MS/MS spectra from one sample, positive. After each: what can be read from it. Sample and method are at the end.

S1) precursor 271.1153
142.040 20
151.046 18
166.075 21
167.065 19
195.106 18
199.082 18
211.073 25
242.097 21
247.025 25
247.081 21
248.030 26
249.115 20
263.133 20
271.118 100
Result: The ion is C11H20NaO6+. Another ion of the same compound would help confirm this. Some main peaks are unassigned, so the spectrum may be mixed. Observed at 2.8 min.

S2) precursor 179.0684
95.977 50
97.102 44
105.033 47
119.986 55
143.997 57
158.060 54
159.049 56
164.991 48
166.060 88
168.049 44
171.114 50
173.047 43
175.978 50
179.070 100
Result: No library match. No formula scored well. Observed at 1.8 min.

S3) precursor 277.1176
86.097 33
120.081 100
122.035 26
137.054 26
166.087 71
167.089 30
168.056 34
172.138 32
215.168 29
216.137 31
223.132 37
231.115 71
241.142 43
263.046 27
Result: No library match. No formula scored well. Mass differences fit HCl to 241.142. Fragments with one fitting formula: 120.081 C8H10N+, 86.097 C5H12N+. Commonly read as 120.081 (phenylalanine immonium), 86.097 (leucine or isoleucine immonium), though other structures fit. Observed at 2.7 min.

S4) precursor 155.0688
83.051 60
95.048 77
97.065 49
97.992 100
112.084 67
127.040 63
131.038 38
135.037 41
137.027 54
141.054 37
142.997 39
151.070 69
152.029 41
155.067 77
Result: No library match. No formula scored well. Mass differences fit C2H4O2 to 95.048. Observed at 2.0 min.

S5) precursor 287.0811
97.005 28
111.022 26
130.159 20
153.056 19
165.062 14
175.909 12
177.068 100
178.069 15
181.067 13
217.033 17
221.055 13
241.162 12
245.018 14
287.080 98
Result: Tentative composition C9H21O6P2+. A better scan would help confirm this. Observed at 2.2 min.

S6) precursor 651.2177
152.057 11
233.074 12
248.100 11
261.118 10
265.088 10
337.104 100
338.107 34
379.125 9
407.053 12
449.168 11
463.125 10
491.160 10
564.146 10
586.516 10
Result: [2M+Na]+ of C18H18O5; best candidate, uncertain: Diethylene glycol dibenzoate, O=C(OCCOCCOC(=O)c1ccccc1)c1ccccc1. Another ion of the same compound would help confirm this. Observed at 1.6 min.

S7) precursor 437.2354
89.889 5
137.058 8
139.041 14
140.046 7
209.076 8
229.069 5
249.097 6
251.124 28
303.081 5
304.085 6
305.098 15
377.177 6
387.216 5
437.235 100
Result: Tentative composition C18H38NaO10+. Another ion of the same compound would help confirm this. Observed at 2.6 min.

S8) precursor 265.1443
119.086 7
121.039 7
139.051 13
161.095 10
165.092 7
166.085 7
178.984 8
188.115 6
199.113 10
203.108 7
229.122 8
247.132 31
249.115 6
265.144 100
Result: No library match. No formula scored well. Mass differences fit H2O to 247.132, 2 H2O to 229.122, C6H10O4 to 119.086. Fragments with one fitting formula: 119.086 C9H11+. Observed at 2.3 min.

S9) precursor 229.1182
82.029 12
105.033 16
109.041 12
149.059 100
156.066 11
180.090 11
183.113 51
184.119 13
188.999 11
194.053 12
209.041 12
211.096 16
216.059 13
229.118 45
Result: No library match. No formula scored well. Mass differences fit CH2O2 to 183.113. Fragments with one fitting formula: 82.029 C4H4NO+. Observed at 1.1 min.

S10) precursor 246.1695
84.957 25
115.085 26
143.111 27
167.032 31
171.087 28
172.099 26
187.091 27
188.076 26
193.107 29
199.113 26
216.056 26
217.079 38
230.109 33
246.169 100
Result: Tentative composition C12H24NO4+. A better scan would help confirm this. Some main peaks are unassigned, so the spectrum may be mixed. Observed at 1.8 min.

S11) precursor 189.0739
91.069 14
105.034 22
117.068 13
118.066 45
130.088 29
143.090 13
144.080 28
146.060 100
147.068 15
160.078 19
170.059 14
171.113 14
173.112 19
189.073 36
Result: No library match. No formula scored well. Observed at 1.0 min.

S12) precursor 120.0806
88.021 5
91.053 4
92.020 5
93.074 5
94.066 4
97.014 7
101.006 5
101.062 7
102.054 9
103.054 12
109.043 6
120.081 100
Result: The ion is C8H10N+. Observed at 0.8 min.

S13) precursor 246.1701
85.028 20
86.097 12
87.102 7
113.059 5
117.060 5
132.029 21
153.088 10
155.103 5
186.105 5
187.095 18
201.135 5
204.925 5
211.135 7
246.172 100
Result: Tentative composition C12H24NO4+. A better scan would help confirm this. Observed at 2.3 min.

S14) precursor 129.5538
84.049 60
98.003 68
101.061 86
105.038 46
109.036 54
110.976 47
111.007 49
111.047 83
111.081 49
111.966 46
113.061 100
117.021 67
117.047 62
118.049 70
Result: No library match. No formula scored well. Observed at 1.0 min.

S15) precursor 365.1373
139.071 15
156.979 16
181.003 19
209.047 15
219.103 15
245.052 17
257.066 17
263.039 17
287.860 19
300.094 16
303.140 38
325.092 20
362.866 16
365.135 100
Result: Tentative composition C20H22NaO5+. Another ion of the same compound would help confirm this. Some main peaks are unassigned, so the spectrum may be mixed. Observed at 2.1 min.

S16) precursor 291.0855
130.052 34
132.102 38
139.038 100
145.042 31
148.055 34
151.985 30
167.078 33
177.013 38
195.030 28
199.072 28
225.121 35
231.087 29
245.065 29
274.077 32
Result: Tentative composition C15H15O6+. A better scan would help confirm this. Some main peaks are unassigned, so the spectrum may be mixed. Observed at 1.2 min.

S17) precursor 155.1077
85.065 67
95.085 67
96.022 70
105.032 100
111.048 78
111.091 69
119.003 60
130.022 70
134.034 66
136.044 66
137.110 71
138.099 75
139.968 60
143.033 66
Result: Tentative composition C9H15O2+. Some main peaks are unassigned, so the spectrum may be mixed. Observed at 1.9 min.

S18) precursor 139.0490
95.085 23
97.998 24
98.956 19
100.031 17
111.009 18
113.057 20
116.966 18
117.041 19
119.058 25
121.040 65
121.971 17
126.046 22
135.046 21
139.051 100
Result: Tentative composition C6H7N2O2+. A better scan would help confirm this. Some main peaks are unassigned, so the spectrum may be mixed. Observed at 1.2 min.

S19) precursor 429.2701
89.059 14 C4H9O2+
133.086 55 C6H13O3+
137.095 14
154.122 23
172.134 44 C9H18NO2+
177.113 30
184.071 16 C7H10N3O3+
197.131 20
215.139 79 C10H19N2O3+
216.142 18
249.115 15
251.132 11
369.233 8
415.254 100 C19H35N4O6+ (loss of CH2)
Result: Likely formula C10H18N2O3 ([2M+H]+, ion C20H37N4O6+). Another ion of the same compound would help confirm this. Observed at 2.8 min.

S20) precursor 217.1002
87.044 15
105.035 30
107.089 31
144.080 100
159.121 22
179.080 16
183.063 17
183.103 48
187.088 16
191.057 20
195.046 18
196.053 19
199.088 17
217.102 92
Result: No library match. No formula scored well. Mass differences fit CH2O to 187.088. Fragments with one fitting formula: 87.044 C4H7O2+. Observed at 1.7 min.

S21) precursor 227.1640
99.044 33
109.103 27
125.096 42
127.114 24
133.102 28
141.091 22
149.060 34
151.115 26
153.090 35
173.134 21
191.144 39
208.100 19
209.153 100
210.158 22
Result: The ion is C13H23O3+. Observed at 2.9 min.

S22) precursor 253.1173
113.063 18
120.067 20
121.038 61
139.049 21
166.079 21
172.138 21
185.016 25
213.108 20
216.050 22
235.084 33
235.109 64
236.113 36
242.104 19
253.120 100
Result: Tentative composition C12H17N2O4+. A better scan would help confirm this. Observed at 1.0 min.

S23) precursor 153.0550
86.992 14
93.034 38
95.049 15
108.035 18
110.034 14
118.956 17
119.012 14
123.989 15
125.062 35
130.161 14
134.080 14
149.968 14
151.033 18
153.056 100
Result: The ion is C8H9O3+. Observed at 2.6 min.

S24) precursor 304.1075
97.005 7 CH6O3P+
177.068 77 C7H14O3P+
178.072 5
188.068 6
189.007 5 C3H11O5P2+
189.139 4
205.094 7
211.138 6
231.088 6
278.085 4
286.077 6
287.081 100 C9H21O6P2+ (loss of NH3)
288.087 5
289.100 4
Result: Tentative composition C9H24NO6P2+. Another ion of the same compound would help confirm this. Observed at 2.6 min.

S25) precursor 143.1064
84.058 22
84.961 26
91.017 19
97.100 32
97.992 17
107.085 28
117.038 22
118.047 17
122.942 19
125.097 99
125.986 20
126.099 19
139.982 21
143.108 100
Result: The ion is C8H15O2+. Observed at 2.0 min.

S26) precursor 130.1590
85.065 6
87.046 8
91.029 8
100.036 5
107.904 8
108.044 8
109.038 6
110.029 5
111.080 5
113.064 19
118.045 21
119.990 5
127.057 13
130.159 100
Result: Tentative composition C8H20N+. Observed at 1.4 min.

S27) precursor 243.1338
84.045 14 C4H6NO+
86.095 38
109.067 11
123.080 14 C8H11O+
129.068 15
132.102 68 C6H14NO2+
139.117 11
197.128 100 C10H17N2O2+ (loss of CH2O2)
198.128 13
225.125 21 C11H17N2O3+ (loss of H2O)
225.158 16
228.158 12
239.061 13
243.133 92 C11H19N2O4+ (precursor)
Result: Likely formula C11H18N2O4 ([M+H]+, ion C11H19N2O4+). Class: Carboxylic acids and derivatives. Observed at 2.5 min.
Candidates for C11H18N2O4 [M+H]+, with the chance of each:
Pyroglutamylleucine, CC(C)CC(NC(=O)C1CCC(=O)N1)C(=O)O, p=0.38
PyroglutamylIsoleucine, CCC(C)C(NC(=O)C1CCC(=O)N1)C(=O)O, p=0.08
2-[(5-oxopyrrolidine-2-carbonyl)amino]hexanoic acid, CCCCC(NC(=O)C1CCC(=O)N1)C(=O)O, p=0.04
other, p=0.50

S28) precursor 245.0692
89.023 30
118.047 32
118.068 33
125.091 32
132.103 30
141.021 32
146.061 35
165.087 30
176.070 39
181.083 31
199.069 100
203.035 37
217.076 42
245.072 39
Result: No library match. No formula scored well. Fragments with one fitting formula: 89.023 C3H5O3+. Observed at 1.3 min.

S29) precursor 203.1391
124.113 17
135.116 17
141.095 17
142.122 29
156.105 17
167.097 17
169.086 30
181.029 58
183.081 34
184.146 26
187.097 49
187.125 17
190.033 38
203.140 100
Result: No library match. No formula scored well. Fragments with one fitting formula: 124.113 C8H14N+. Observed at 2.6 min.

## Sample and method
Organism or sample type: Homo sapiens
Acquired on: maXis (Bruker Daltonics maXis series)
Study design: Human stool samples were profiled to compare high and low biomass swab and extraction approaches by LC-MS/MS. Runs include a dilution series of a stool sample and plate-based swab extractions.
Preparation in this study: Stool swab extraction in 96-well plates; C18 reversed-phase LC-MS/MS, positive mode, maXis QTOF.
Material: human stool
Title: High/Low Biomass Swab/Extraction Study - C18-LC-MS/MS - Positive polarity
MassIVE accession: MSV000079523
